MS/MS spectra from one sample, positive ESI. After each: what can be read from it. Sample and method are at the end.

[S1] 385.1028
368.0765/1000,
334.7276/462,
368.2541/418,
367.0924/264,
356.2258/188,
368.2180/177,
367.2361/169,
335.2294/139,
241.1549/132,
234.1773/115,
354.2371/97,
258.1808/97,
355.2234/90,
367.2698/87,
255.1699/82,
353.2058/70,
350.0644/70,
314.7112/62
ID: Precursor loses NH3 to 368.0765, H2O to 367.0924. Retention 28.7 min.

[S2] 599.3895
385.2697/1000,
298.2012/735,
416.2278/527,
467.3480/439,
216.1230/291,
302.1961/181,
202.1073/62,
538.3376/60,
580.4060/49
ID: Formula candidates: C31H55N2O9+ 0.31. Precursor loses C5H8O4 to 467.3480. Retention 31.4 min.

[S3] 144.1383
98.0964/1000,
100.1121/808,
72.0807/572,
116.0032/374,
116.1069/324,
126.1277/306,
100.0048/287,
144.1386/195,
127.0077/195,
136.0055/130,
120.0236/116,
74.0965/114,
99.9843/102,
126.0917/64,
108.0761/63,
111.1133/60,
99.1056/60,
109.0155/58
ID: Ion C8H18NO+, likely [M+H]+ of C8H17NO; structure open. Retention 30.2 min.
Peaks: 144.1386 precursor; 126.1277 C8H16N+ (loss of H2O); 116.1069 C6H14NO+ (loss of C2H4); 100.1121 C6H14N+ (loss of C2H4O); 98.0964 C6H12N+ (loss of C2H6O); 74.0965 C4H12N+ (loss of C4H6O); 72.0807 C4H10N+ (loss of C4H8O)

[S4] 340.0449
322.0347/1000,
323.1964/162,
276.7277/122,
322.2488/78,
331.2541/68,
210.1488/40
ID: Formula candidates: C17H10NO7+ 0.43; C9H16N3O7P2+ 0.35. Precursor loses H2O to 322.0347. Retention 30.2 min.

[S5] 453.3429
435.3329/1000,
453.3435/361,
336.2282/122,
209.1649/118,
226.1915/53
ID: [M+H]+ of C24H44N4O4; best candidate, uncertain: O=C1CCCCC(=O)NCCCCCCNC(=O)CCCCC(=O)NCCCCCCN1. Retention 28.4 min.
Ranked candidates for C24H44N4O4 [M+H]+: O=C1CCCCC(=O)NCCCCCCNC(=O)CCCCC(=O)NCCCCCCN1: 0.64; O=C1CCCCCNC(=O)CCCCCNC(=O)CCCCCNC(=O)CCCCCN1: 0.08; something else: 0.28
Peaks: 453.3435 precursor; 435.3329 C24H43N4O3+ (loss of H2O); 336.2282 C18H30N3O3+ (loss of C6H15NO); 226.1915 C12H24N3O+; 209.1649 C12H21N2O+

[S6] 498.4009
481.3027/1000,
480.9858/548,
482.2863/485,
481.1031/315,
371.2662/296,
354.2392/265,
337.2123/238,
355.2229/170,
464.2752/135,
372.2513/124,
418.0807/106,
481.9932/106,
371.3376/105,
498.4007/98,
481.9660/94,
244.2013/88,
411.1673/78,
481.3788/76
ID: Ion formula probably C26H52N5O4+. Much of the strong signal is not assigned to this ion. Retention 32.3 min.

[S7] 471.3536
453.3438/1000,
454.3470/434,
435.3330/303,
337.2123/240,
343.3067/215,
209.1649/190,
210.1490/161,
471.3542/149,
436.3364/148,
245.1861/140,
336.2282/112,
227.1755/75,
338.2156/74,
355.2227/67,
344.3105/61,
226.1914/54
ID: Likely NCCCCCCNC(=O)CCCCC(=O)NCCCCCCNC(=O)CCCCC(=O)O (C24H46N4O5, [M+H]+). Retention 29.5 min.
Ranked candidates for C24H46N4O5 [M+H]+: NCCCCCCNC(=O)CCCCC(=O)NCCCCCCNC(=O)CCCCC(=O)O: 0.73; something else: 0.27
Peaks: 471.3542 precursor; 453.3438 C24H45N4O4+ (loss of H2O); 435.3330 C24H43N4O3+ (loss of 2 H2O); 355.2227 C18H31N2O5+ (*C(=O)CCCCC(=O)NCCCCCCNC(=O)CCCCC(=O)O); 343.3067 C18H39N4O2+ (*NCCCCCCNC(=O)CCCCC(=O)NCCCCCCN); 336.2282 C20H32O4+•; 245.1861 C12H25N2O3+ (*NCCCCCCNC(=O)CCCCC(=O)O); 227.1755 C12H23N2O2+ (*C(=O)CCCCC(=O)NCCCCCCN); 226.1914 C12H24N3O+; 210.1490 C12H20NO2+; 209.1649 C12H21N2O+

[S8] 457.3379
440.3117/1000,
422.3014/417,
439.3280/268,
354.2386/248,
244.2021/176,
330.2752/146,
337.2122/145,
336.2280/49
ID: Ion C23H45N4O5+, likely [M+H]+ of C23H44N4O5; structure open. Retention 31.9 min.
Peaks: 440.3117 C23H42N3O5+ (loss of NH3); 439.3280 C23H43N4O4+ (loss of H2O); 422.3014 C23H40N3O4+ (loss of H2O + NH3); 354.2386 C18H32N3O4+ (loss of C5H13NO); 330.2752 C17H36N3O3+ (loss of C6H9NO2); 244.2021 C12H26N3O2+

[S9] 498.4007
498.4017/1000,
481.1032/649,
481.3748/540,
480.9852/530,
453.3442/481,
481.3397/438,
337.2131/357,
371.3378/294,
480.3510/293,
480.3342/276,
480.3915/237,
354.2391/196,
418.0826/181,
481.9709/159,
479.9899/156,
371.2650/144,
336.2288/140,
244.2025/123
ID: Composition C26H52N5O4+; not identified further. A better scan would help confirm this. Retention 31.7 min.

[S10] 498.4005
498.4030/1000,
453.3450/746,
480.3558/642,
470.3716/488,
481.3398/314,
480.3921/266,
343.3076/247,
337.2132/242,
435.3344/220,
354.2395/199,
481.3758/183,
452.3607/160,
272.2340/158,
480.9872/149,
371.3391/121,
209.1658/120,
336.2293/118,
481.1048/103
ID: Ion formula probably C26H52N5O4+. Retention 31.2 min.
Peaks: 498.4030 precursor; 481.3758 C26H49N4O4+ (loss of NH3); 480.3921 C26H50N5O3+ (loss of H2O); 470.3716 C24H48N5O4+ (loss of C2H4); 453.3450 C24H45N4O4+ (loss of C2H7N); 452.3607 C24H46N5O3+ (loss of C2H6O); 435.3344 C24H43N4O3+ (loss of C2H9NO); 371.3391 C20H43N4O2+ (loss of C6H9NO2); 354.2395 C18H32N3O4+ (loss of C8H20N2); 343.3076 C18H39N4O2+ (loss of C8H13NO2); 336.2293 C20H32O4+•; 272.2340 C14H30N3O2+; 209.1658 C12H21N2O+

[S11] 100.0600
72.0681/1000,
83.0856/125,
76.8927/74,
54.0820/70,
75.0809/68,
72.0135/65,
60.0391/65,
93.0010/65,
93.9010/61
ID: Unknown. Retention 28.1 min.

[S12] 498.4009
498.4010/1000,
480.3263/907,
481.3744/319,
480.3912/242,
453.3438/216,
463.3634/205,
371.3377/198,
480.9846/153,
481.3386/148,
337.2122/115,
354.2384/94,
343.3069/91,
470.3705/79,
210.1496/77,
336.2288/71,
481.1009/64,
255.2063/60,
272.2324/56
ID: Ion formula probably C26H52N5O4+. Retention 30.6 min.
Peaks: 498.4010 precursor; 481.3744 C26H49N4O4+ (loss of NH3); 480.3912 C26H50N5O3+ (loss of H2O); 470.3705 C24H48N5O4+ (loss of C2H4); 463.3634 C26H47N4O3+ (loss of H2O + NH3); 453.3438 C24H45N4O4+ (loss of C2H7N); 371.3377 C20H43N4O2+ (loss of C6H9NO2); 354.2384 C18H32N3O4+ (loss of C8H20N2); 343.3069 C18H39N4O2+ (loss of C8H13NO2); 272.2324 C14H30N3O2+; 255.2063 C14H27N2O2+; 210.1496 C12H20NO2+

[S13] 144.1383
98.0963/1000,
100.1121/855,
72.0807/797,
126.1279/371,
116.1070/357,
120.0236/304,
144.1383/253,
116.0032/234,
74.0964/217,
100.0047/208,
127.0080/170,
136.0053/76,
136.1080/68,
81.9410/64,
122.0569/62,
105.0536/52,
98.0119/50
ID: Ion C8H18NO+, likely [M+H]+ of C8H17NO; structure open. Retention 31.2 min.
Ranked candidates for C8H17NO [M+H]+: 3-(diethylamino)butan-2-one, CCN(CC)C(C)C(C)=O: 0.13; something else: 0.87
Peaks: 144.1383 precursor; 126.1279 C8H16N+ (loss of H2O); 116.1070 C6H14NO+ (loss of C2H4); 100.1121 C6H14N+ (loss of C2H4O); 98.0963 C6H12N+ (loss of C2H6O); 74.0964 C4H12N+ (loss of C4H6O); 72.0807 C4H10N+ (loss of C4H8O)

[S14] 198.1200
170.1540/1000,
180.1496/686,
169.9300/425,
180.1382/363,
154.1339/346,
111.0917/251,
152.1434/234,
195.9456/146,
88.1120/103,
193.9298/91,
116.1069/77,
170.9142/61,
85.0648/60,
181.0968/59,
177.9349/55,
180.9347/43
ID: Fragments with one fitting formula: 152.1434 C10H18N+, 88.1120 C5H14N+. Retention 29.6 min.

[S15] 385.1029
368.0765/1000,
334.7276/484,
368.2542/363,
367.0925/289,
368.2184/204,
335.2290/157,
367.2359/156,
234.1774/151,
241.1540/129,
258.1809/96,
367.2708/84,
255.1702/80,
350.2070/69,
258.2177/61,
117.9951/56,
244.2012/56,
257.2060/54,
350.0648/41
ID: Precursor loses NH3 to 368.0765, H2O to 367.0925. Retention 29.3 min.

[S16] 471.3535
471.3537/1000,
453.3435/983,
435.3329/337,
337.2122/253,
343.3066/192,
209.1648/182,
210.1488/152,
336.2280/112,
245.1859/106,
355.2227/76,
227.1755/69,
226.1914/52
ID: Likely NCCCCCCNC(=O)CCCCC(=O)NCCCCCCNC(=O)CCCCC(=O)O (C24H46N4O5, [M+H]+). Likely class: Fatty Acyls. Retention 32.0 min.
Ranked candidates for C24H46N4O5 [M+H]+: NCCCCCCNC(=O)CCCCC(=O)NCCCCCCNC(=O)CCCCC(=O)O: 0.75; something else: 0.25
Peaks: 471.3537 precursor; 453.3435 C24H45N4O4+ (loss of H2O); 435.3329 C24H43N4O3+ (loss of 2 H2O); 355.2227 C18H31N2O5+ (*C(=O)CCCCC(=O)NCCCCCCNC(=O)CCCCC(=O)O); 343.3066 C18H39N4O2+ (*NCCCCCCNC(=O)CCCCC(=O)NCCCCCCN); 336.2280 C20H32O4+•; 245.1859 C12H25N2O3+ (*NCCCCCCNC(=O)CCCCC(=O)O); 227.1755 C12H23N2O2+ (*C(=O)CCCCC(=O)NCCCCCCN); 226.1914 C12H24N3O+; 210.1488 C12H20NO2+; 209.1648 C12H21N2O+

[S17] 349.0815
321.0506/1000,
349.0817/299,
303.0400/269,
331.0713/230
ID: Formula candidates: C19H13N2O5+ 0.70; C17H18O6P+ 0.13; C11H17N4O7S+ 0.09. The first would be C19H12N2O5 as [M+H]+. Under C19H13N2O5+: peaks explained: 331.0713 C19H11N2O4+, 321.0506 C17H9N2O5+. Precursor loses H2O to 331.0713, C2H4 to 321.0506, C2H6O to 303.0400. Retention 32.0 min.

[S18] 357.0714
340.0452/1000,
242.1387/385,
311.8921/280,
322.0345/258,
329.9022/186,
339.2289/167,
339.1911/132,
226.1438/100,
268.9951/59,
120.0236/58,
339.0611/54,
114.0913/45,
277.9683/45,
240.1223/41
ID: Precursor loses NH3 to 340.0452, H2O + NH3 to 322.0345. Retention 30.2 min.

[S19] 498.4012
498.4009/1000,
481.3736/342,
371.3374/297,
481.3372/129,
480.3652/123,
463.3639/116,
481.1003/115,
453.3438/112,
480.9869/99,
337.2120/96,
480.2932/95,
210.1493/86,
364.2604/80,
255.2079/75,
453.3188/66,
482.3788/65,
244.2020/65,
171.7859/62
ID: Precursor loses NH3 to 481.3736, H2O + NH3 to 463.3639, C2H7N to 453.3438. Retention 29.4 min.

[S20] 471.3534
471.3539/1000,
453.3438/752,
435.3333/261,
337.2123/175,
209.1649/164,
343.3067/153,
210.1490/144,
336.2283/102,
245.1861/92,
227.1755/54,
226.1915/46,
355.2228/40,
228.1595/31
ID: Likely NCCCCCCNC(=O)CCCCC(=O)NCCCCCCNC(=O)CCCCC(=O)O (C24H46N4O5, [M+H]+). Retention 30.3 min.
Ranked candidates for C24H46N4O5 [M+H]+: NCCCCCCNC(=O)CCCCC(=O)NCCCCCCNC(=O)CCCCC(=O)O: 0.75; something else: 0.25
Peaks: 471.3539 precursor; 453.3438 C24H45N4O4+ (loss of H2O); 435.3333 C24H43N4O3+ (loss of 2 H2O); 355.2228 C18H31N2O5+ (*C(=O)CCCCC(=O)NCCCCCCNC(=O)CCCCC(=O)O); 343.3067 C18H39N4O2+ (*NCCCCCCNC(=O)CCCCC(=O)NCCCCCCN); 336.2283 C20H32O4+•; 245.1861 C12H25N2O3+ (*NCCCCCCNC(=O)CCCCC(=O)O); 228.1595 C12H22NO3+ (*CCCCCCNC(=O)CCCCC(=O)O); 227.1755 C12H23N2O2+ (*C(=O)CCCCC(=O)NCCCCCCN); 226.1915 C12H24N3O+; 210.1490 C12H20NO2+; 209.1649 C12H21N2O+

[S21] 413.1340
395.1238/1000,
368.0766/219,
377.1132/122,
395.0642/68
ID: Formula candidates: C21H21N2O7+ 0.65. The first would be C21H20N2O7 as [M+H]+. Under C21H21N2O7+: fragments: 395.1238 C21H19N2O6+, 377.1132 C21H17N2O5+, 368.0766 C19H14NO7+. Precursor loses H2O to 395.1238, 2 H2O to 377.1132, C2H7N to 368.0766. Retention 31.8 min.

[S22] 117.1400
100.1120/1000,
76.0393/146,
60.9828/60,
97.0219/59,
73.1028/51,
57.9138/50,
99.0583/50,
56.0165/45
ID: Fragments with one fitting formula: 100.1120 C6H14N+. Retention 28.4 min.

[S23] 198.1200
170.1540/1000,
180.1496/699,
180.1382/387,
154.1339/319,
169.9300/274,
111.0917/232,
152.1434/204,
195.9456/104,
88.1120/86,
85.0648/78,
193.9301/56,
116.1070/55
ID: Fragments with one fitting formula: 152.1434 C10H18N+, 88.1120 C5H14N+. Retention 30.4 min.

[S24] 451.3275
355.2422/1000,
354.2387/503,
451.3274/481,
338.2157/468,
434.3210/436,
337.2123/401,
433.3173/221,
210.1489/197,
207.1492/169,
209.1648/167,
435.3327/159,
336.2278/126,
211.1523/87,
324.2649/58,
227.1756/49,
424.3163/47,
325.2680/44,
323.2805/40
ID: Ion C24H43N4O4+, likely [M+H]+ of C24H42N4O4; structure open. Retention 30.8 min.

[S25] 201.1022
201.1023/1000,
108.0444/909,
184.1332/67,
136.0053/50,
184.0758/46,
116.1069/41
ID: Ion formula probably C12H13N2O+. The call may need more than this one scan. Retention 29.3 min.
Ranked candidates for C12H12N2O [M+H]+: 4,4`-Oxydianiline, Nc1ccc(Oc2ccc(N)cc2)cc1: 0.27; something else: 0.73
Peaks: 201.1023 precursor; 184.0758 C12H10NO+ (loss of NH3); 108.0444 C6H6NO+ (loss of C6H7N)

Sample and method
Source given for the study: environmental samples
Acquired on: LTQ Orbitrap Velos Pro
Preparation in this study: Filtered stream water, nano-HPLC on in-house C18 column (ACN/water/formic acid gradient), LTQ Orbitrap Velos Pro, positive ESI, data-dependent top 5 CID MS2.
Sample: time: day 7; material: stream water; microcosm type: abiotic; health: hydraulic fracturing impacted; treatment: DBNPA biocide; setting: Laurel stream
Data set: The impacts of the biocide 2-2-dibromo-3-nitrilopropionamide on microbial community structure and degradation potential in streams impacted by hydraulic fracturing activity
